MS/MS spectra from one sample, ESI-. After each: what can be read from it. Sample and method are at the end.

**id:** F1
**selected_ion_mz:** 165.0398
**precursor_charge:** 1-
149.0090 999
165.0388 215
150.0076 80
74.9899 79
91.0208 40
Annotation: Tentative formulas, best first: C6H13OS2- (score 0.50, explains 75%); C6H5N4O2- (score 0.12, explains 56%). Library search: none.

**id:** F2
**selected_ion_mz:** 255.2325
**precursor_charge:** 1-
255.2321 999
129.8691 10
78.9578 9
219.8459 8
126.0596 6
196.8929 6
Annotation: Tentative composition C16H31O2-. This scan alone may not settle the call.

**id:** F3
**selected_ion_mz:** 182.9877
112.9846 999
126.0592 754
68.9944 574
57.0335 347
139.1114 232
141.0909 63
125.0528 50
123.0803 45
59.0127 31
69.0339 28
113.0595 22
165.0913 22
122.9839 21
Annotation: Composition C3HF6O2-; not identified further. This scan alone may not settle the call.
Assigned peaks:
112.9846 C2F3O2-
68.9944 CF3-

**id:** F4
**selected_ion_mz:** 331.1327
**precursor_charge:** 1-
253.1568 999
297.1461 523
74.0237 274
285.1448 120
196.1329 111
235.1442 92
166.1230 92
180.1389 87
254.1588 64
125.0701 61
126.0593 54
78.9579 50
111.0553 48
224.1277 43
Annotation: C14H23N2O5S-; most likely C14H24N2O5S as [M-H]-. No structure assigned.

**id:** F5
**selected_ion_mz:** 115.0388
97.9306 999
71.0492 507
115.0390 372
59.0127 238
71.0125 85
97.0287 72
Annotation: C5H7O3-; most likely C5H8O3 as [M-H]-. No structure assigned.

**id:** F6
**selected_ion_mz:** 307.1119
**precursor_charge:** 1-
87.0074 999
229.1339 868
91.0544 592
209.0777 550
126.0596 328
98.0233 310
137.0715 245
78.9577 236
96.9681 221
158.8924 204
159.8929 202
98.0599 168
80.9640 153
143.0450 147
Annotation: Tentative composition C15H19N2O3S-.
Ranked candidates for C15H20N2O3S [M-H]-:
benzylpenilloic acid, CC1(C)SC(CNC(=O)Cc2ccccc2)NC1C(=O)O, p=0.32
other, p=0.68
Assigned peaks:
229.1339 C14H17N2O-
143.0450 C5H7N2O3-
137.0715 C7H9N2O-
98.0599 C5H8NO-
98.0233 C4H4NO2-
91.0544 C7H7-
87.0074 C3H3O3-
80.9640 HO3S-

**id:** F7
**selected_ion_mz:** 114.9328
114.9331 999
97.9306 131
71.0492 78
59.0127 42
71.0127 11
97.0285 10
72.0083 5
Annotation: No confident formula. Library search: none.

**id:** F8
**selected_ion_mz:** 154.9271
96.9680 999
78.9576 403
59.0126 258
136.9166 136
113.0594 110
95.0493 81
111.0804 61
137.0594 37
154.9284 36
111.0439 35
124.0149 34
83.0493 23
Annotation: Neutral losses: H2O to 136.9166. No confident formula. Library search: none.

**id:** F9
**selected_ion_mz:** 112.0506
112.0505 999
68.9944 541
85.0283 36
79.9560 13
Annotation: Tentative composition C4H6N3O-.

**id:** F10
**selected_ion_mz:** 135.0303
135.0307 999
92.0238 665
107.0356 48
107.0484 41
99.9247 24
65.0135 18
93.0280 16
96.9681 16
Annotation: C5H3N4O-; most likely C5H4N4O as [M-H]-. No structure assigned. Likely class: Imidazopyrimidines. This scan alone may not settle the call.
Ranked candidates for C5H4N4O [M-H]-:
Hypoxanthine, Oc1ncnc2nc[nH]c12, p=0.23
Allopurinol, Oc1ncnc2n[nH]cc12, p=0.14
2-Hydroxypurine, O=c1ncc2[nH]cnc2[nH]1, p=0.04
other, p=0.59
Assigned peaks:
135.0307 precursor
107.0356 C4H3N4-
92.0238 C4H2N3-

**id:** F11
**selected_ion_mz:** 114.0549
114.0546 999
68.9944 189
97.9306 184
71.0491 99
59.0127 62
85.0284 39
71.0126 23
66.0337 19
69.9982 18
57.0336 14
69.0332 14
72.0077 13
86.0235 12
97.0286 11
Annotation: C5H8NO2-; most likely C5H9NO2 as [M-H]-. No structure assigned.

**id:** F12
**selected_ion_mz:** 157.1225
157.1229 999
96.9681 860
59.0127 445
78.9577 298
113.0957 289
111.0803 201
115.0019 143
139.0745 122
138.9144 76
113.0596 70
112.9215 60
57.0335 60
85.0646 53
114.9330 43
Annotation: C9H17O2-; most likely C9H18O2 as [M-H]-. No structure assigned.

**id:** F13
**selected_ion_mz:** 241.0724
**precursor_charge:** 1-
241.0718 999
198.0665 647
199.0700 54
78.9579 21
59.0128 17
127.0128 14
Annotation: [M-H]- of C12H10N4O2, probably lumichrome, Cc1cc2nc3[nH]c(=O)[nH]c(=O)c3nc2cc1C.
Ranked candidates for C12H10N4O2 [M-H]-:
lumichrome, Cc1cc2nc3[nH]c(=O)[nH]c(=O)c3nc2cc1C, p=0.76
8,9-dimethyl-1H-pyrimido[5,4-c]cinnoline-2,4-dione, Cc1cc2nnc3c(=O)[nH]c(=O)[nH]c3c2cc1C, p=0.03
other, p=0.21
Assigned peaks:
241.0718 precursor
198.0665 C11H8N3O-

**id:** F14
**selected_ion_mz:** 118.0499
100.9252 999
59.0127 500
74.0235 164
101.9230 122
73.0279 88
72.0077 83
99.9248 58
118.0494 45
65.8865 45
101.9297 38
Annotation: C4H8NO3-; most likely C4H9NO3 as [M-H]-. No structure assigned.

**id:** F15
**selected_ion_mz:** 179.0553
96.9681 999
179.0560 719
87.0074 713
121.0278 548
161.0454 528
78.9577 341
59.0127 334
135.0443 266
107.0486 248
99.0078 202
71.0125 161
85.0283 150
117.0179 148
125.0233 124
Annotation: Neutral losses: 3 H2O to 125.0233. Low-mass fragments fit 87.0074 C3H3O3-, 85.0283 C4H5O2-, 71.0125 C3H3O2-, 59.0127 C2H3O2-. No confident formula. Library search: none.

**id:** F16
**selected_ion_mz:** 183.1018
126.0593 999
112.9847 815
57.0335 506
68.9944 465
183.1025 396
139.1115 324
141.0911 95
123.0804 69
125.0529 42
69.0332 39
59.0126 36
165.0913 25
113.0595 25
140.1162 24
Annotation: C10H15O3-; most likely C10H16O3 as [M-H]-. No structure assigned. Some main peaks are unassigned, so the spectrum may be mixed.

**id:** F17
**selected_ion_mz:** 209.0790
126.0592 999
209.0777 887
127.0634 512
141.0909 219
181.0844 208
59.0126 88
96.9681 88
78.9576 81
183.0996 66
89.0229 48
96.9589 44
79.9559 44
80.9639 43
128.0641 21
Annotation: Tentative composition C9H14NaO4-. Another ion of the same compound would help confirm this. Some main peaks are unassigned, so the spectrum may be mixed.

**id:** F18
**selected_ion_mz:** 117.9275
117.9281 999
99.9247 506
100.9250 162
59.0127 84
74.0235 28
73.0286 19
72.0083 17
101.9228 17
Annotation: Likely inorganic or metal-containing ion.

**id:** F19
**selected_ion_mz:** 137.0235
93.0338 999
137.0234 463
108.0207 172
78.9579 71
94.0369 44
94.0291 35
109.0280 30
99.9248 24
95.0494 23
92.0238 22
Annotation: Neutral losses: CO2 to 93.0338. Tentative formulas, best first: C7H5O3- (score 0.94, explains 54%). If right, neutral C7H6O3, [M-H]-. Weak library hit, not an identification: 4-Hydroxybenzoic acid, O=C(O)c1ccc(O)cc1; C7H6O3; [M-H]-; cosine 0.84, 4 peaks.

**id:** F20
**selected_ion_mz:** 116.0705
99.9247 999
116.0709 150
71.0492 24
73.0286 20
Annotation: Composition C5H10NO2-; not identified further. Some main peaks are unassigned, so the spectrum may be mixed.

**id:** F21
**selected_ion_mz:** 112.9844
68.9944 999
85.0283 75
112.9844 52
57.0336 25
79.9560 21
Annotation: [M-H]- of C2HF3O2, probably Trifluoroacetic acid, O=C(O)C(F)(F)F. Likely class: Carboxylic acids and derivatives.
Ranked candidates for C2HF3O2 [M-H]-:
Trifluoroacetic acid, O=C(O)C(F)(F)F, p=0.82
other, p=0.18
Assigned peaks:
112.9844 precursor
68.9944 CF3-

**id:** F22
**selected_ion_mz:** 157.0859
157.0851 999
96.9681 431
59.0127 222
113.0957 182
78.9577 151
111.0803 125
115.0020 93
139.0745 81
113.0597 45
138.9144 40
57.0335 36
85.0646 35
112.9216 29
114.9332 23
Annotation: Composition C8H13O3-; not identified further.

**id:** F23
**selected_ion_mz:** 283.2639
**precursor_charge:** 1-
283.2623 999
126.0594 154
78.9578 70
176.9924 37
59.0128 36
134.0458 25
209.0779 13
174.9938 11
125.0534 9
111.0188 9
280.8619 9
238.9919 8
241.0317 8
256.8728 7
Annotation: C18H35O2-; most likely C18H36O2 as [M-H]-. No structure assigned.

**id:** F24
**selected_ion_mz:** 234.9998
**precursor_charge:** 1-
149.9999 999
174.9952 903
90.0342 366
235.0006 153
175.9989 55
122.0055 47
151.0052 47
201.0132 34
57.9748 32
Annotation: C10H7N2OS2-; most likely C10H8N2OS2 as [M-H]-. No structure assigned. Likely class: Benzothiazoles.
Assigned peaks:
235.0006 precursor
149.9999 C7H4NOS-
122.0055 C6H4NS-
90.0342 C6H4N-

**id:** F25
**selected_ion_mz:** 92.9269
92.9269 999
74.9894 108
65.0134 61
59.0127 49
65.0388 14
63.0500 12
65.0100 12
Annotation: No confident formula. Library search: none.

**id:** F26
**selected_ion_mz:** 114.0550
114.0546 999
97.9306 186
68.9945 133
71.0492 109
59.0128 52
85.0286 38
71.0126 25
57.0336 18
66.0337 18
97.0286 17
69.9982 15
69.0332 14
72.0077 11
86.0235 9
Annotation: C5H8NO2-; most likely C5H9NO2 as [M-H]-. No structure assigned.

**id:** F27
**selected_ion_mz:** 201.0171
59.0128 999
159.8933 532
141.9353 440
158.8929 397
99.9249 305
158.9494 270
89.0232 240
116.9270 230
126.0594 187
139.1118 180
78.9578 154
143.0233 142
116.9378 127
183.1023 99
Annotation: Low-mass fragments fit 89.0232 C3H5O3-, 59.0128 C2H3O2-. Commonly read as 89.0232 (lactate), though other structures fit. No confident formula. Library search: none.

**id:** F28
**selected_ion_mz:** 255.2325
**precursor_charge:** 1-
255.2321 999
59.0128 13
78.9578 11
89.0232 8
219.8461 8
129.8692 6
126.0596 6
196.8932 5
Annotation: Tentative composition C16H31O2-.

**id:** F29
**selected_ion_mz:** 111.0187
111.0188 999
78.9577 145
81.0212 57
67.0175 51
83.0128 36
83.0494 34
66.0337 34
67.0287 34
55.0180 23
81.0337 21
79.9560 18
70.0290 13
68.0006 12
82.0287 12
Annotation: C4H3N2O2-; most likely C4H4N2O2 as [M-H]-. No structure assigned.

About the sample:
Source given for the study: Rattus norvegicus
Instrument: Thermo Q Exactive HF-X Orbitrap
Run details: method: negative ion mode, reversed phase HSS T3; chromatography: Reversed phase; ACQUITY UPLC HSS T3 (100 x 2.1mm,1.8um); material: Rat H9C2 cell line
Dataset: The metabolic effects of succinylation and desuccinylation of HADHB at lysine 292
